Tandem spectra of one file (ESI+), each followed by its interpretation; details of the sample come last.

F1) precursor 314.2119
107.0855 Th / 15
173.0964 Th / 16
177.0922 Th / 15
186.1262 Th / 15
187.1351 Th / 28
191.1070 Th / 22 [C12H15O2+]
200.1435 Th / 165 [C14H18N+]
205.1226 Th / 20 [C13H17O2+]
214.1589 Th / 46 [C15H20N+]
215.1672 Th / 475 [C15H21N+•]
219.1026 Th / 20
233.1186 Th / 29
233.1541 Th / 21 [C15H21O2+]
251.1285 Th / 30
261.1145 Th / 16
261.1481 Th / 31
265.1079 Th / 19
279.1238 Th / 49
279.1598 Th / 36
297.1348 Th / 39
297.1707 Th / 23
314.2129 Th / 1000 [C20H28NO2+ precursor]
Assignment: C20H28NO2+; most likely C20H27NO2 as [M+H]+. No structure assigned. (p = 0.72). Retention 6.3 min.

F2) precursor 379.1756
95.0491 Th / 192 [C6H7O+]
107.0859 Th / 257 [C8H11+]
109.0650 Th / 229 [C7H9O+]
119.0856 Th / 196 [C9H11+]
135.0807 Th / 195 [C9H11O+]
145.1016 Th / 201 [C11H13+]
171.1173 Th / 194 [C13H15+]
187.1117 Th / 203 [C13H15O+]
241.1223 Th / 192 [C16H17O2+]
255.1383 Th / 239 [C17H19O2+]
269.1537 Th / 299 [C18H21O2+]
273.1488 Th / 186 [C17H21O3+]
283.1065 Th / 242
287.1641 Th / 234 [C18H23O3+]
297.1486 Th / 311 [C19H21O3+]
301.1436 Th / 264 [C18H21O4+]
315.1595 Th / 515 [C19H23O4+]
333.1702 Th / 383 [C19H25O5+]
343.1538 Th / 413 [C20H23O5+]
361.1650 Th / 588 [C20H25O6+]
361.2489 Th / 627
379.1747 Th / 1000 [C20H27O7+ precursor]
Assignment: C20H27O7+; most likely C20H26O7 as [M+H]+. No structure assigned. (p = 0.95). Retention 6.4 min.

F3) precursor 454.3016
95.0494 Th / 192 [C6H7O+]
95.0857 Th / 198 [C7H11+]
107.0856 Th / 230 [C8H11+]
119.0855 Th / 254 [C9H11+]
133.1008 Th / 228 [C10H13+]
186.1128 Th / 821 [C9H16NO3+]
187.1122 Th / 191 [C13H15O+]
215.1281 Th / 1000 [C11H19O4+]
267.1383 Th / 199
313.1440 Th / 235
331.1544 Th / 202
355.1533 Th / 322
359.1503 Th / 220
373.1620 Th / 461
373.2010 Th / 254
391.1754 Th / 386
391.2299 Th / 265
401.1593 Th / 344
401.2039 Th / 359
419.1642 Th / 708
419.2122 Th / 295
437.1752 Th / 407
Assignment: Tentative composition C21H44NO9+. (p = 0.53). Retention 6.4 min.

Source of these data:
Source given for the study: environmental samples
Acquired on: Q Exactive
Study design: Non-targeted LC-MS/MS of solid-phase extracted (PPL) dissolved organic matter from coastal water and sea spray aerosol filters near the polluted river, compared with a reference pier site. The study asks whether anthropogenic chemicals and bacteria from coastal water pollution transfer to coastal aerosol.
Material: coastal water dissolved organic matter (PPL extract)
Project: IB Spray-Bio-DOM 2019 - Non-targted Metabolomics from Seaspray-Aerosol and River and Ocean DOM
